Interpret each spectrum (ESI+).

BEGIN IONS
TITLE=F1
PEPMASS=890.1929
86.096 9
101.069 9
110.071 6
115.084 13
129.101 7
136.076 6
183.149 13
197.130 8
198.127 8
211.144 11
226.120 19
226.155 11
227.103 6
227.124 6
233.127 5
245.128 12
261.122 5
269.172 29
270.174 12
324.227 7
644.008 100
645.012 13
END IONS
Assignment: Small ions: 101.069 C4H9N2O+, 86.096 C5H12N+. Elutes at 340 s.

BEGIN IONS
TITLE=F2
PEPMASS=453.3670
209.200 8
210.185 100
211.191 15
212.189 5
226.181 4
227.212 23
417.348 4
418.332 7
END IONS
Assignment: Tentative composition C26H49N2O4+. Elutes at 346 s.
Assigned peaks: 209.200 C13H25N2+; 210.185 C13H24NO+; 226.181 C13H24NO2+; 227.212 C13H27N2O+; 417.348 C26H45N2O2+ (2 H2O lost); 418.332 C26H44NO3+ (H2O + NH3 lost)

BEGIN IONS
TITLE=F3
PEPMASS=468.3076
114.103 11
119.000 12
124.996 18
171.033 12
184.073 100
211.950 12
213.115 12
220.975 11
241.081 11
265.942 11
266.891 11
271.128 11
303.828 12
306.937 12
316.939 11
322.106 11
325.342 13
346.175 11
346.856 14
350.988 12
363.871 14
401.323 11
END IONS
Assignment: Tentative composition C22H47NO7P+. Elutes at 353 s.

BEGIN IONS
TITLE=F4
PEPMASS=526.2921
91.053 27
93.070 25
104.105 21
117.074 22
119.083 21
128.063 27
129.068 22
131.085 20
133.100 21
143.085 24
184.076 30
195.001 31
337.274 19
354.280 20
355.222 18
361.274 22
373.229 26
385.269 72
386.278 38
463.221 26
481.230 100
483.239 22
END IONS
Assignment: Tentative composition C27H45NO7P+. Likely class: Glycerophospholipids. Elutes at 379 s.
Assigned peaks: 91.053 C7H7+; 93.070 C7H9+; 131.085 C10H11+; 133.100 C10H13+; 143.085 C11H11+; 184.076 C12H10NO+; 337.274 C21H37O3+; 354.280 C24H36NO+; 355.222 C16H36O6P+; 361.274 C23H37O3+; 386.278 C21H41NO3P+; 463.221 C25H36O6P+ (C2H9NO lost); 481.230 C25H38O7P+ (C2H7N lost)

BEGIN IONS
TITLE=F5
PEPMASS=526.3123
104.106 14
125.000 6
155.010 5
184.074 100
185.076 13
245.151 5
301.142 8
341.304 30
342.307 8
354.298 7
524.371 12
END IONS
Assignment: Tentatively the lipid LPS 18:0 (C24H48NO9P, [M+H]+). Elutes at 431 s.
Assigned peaks: 104.106 C5H14NO+; 125.000 C2H6O4P+; 155.010 C3H8O5P+; 245.151 C16H21O2+; 301.142 C11H26O7P+; 341.304 C21H41O3+; 354.298 C21H40NO3+

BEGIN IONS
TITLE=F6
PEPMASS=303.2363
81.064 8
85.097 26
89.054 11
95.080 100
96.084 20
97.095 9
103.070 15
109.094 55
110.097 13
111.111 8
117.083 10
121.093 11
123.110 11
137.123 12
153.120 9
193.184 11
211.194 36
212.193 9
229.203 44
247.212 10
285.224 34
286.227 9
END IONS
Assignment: Neutral losses: H2O to 285.224. Elutes at 436 s.

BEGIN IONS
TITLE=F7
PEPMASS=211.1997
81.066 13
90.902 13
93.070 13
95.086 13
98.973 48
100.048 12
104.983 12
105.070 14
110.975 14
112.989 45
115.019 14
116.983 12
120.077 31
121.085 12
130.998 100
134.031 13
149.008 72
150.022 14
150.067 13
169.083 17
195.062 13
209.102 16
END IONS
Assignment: Unknown. Elutes at 437 s.

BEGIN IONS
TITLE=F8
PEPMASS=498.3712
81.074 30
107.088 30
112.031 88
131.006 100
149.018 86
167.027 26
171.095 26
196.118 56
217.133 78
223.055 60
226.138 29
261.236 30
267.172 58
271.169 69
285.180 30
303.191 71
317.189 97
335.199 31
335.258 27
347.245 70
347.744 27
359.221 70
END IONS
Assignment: Not annotated. Elutes at 440 s.

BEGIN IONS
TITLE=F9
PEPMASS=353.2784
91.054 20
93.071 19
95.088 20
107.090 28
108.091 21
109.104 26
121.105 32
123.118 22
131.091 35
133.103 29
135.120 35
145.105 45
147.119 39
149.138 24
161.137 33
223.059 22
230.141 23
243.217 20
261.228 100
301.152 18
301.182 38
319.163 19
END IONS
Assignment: Small ions: 123.118 C9H15+, 93.071 C7H9+, 91.054 C7H7+. Often a marker: 91.054 (benzyl or tropylium); isomers are possible. Elutes at 442 s.

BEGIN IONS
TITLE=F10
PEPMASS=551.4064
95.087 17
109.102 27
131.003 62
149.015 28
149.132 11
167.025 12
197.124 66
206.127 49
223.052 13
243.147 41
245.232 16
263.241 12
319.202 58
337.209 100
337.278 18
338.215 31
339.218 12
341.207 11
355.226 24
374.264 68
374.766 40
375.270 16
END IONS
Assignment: Small ions: 109.102 C8H13+. Elutes at 467 s.

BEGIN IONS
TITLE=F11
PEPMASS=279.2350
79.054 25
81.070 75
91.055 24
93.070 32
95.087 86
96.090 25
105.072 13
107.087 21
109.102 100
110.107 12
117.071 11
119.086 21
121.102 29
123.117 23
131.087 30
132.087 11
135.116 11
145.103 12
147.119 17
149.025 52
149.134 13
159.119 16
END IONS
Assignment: Tentative composition C18H31O2+. Elutes at 470 s.
Assigned peaks: 79.054 C6H7+; 81.070 C6H9+; 91.055 C7H7+; 93.070 C7H9+; 95.087 C7H11+; 107.087 C8H11+; 109.102 C8H13+; 117.071 C9H9+; 119.086 C9H11+; 121.102 C9H13+; 123.117 C9H15+; 131.087 C10H11+; 135.116 C10H15+; 149.134 C11H17+

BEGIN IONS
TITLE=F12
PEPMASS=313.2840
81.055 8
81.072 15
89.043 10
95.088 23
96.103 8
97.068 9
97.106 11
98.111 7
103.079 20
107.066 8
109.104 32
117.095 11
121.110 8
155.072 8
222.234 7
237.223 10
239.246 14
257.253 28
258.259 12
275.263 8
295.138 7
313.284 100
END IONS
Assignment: Not annotated. Elutes at 480 s.

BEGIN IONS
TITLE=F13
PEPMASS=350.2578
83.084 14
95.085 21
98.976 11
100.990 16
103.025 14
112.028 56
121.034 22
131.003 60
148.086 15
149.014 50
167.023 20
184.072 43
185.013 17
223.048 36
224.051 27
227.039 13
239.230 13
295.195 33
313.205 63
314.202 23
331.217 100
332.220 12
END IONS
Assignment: Small ions: 83.084 C6H11+. Elutes at 483 s.

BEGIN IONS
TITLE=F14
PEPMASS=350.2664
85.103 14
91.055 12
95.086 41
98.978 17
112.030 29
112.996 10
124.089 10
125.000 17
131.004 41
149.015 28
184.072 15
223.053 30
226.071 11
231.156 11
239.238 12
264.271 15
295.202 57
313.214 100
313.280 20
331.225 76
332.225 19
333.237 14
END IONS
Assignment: Small ions: 95.086 C7H11+. Elutes at 486 s.

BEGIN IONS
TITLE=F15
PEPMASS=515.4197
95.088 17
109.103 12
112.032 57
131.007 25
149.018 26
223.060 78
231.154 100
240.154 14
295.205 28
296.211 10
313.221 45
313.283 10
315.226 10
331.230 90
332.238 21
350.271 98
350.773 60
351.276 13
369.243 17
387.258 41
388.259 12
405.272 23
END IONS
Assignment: Unknown. Elutes at 487 s.

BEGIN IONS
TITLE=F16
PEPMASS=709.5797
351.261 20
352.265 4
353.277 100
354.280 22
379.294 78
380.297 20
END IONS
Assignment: Tentative formulas, best first: C38H82N2O7P+ (score 0.09, explains 97%). Elutes at 491 s.

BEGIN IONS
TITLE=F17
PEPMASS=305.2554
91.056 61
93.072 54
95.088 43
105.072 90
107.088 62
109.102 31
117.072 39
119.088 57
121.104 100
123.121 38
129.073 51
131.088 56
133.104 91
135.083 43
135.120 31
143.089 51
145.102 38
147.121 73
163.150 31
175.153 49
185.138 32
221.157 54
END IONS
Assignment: Small ions: 109.102 C8H13+. Elutes at 493 s.

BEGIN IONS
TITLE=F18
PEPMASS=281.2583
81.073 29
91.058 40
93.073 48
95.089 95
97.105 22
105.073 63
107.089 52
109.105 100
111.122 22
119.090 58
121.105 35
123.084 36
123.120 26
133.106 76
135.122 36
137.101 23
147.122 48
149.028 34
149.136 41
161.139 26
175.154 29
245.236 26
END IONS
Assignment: Neutral losses: 2 H2O to 245.236. Elutes at 497 s.

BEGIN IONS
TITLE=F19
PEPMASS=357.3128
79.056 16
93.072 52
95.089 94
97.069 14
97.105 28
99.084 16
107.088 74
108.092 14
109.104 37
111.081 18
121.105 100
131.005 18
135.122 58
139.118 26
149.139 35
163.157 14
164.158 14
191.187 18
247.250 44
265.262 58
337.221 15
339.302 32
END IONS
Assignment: Neutral losses: H2O to 339.302. Small ions: 149.139 C5H17N4O+. Elutes at 497 s.

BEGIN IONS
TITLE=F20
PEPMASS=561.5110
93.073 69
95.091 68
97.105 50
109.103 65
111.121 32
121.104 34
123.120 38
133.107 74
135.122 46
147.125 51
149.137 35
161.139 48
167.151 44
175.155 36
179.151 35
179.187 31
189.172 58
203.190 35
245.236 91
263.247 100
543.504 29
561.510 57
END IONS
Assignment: Tentative formulas, best first: C34H65N4O2+ (score 0.44, explains 52%). Neutral losses: H2O to 543.504. Small ions: 161.139 C6H17N4O+, 147.125 C5H15N4O+. Elutes at 499 s.

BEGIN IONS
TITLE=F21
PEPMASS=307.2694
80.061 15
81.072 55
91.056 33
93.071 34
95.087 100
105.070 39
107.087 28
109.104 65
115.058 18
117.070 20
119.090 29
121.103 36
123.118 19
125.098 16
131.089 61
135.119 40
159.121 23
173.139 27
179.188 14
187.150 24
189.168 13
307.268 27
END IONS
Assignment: Small ions: 105.070 C8H9+, 95.087 C7H11+, 93.071 C7H9+. Elutes at 509 s.

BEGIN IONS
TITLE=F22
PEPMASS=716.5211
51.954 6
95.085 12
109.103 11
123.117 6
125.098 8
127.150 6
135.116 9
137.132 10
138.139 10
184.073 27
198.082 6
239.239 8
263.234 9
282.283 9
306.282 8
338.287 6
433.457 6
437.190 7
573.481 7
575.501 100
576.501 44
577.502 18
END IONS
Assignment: Ion formula C39H75NO8P+; adduct and structure open. Likely class: Glycerophospholipids. This scan alone may not settle the call. Elutes at 512 s.
Assigned peaks: 95.085 C7H11+; 123.117 C9H15+; 135.116 C10H15+; 137.132 C10H17+; 184.073 C5H15NO4P+; 239.239 C16H31O+; 338.287 C24H36N+; 575.501 C37H67O4+

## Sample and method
Organism: Homo sapiens
Mass spectrometer: maXis
Preparation in this study: Breast milk extracted with different solvents; C18 reversed-phase UHPLC, Bruker maXis Impact, positive mode LC-MS/MS.
Study design: Human breast milk was extracted with different solvents to compare extraction efficiency for untargeted metabolomics. Runs include blanks, dilution tests and solvent screen samples.
This injection: method: C18 RP-UHPLC, positive mode, maXis Impact; material: breast milk
Data set: Breast Milk metabolomics - Solvent Screen
Keywords: Breast Milk
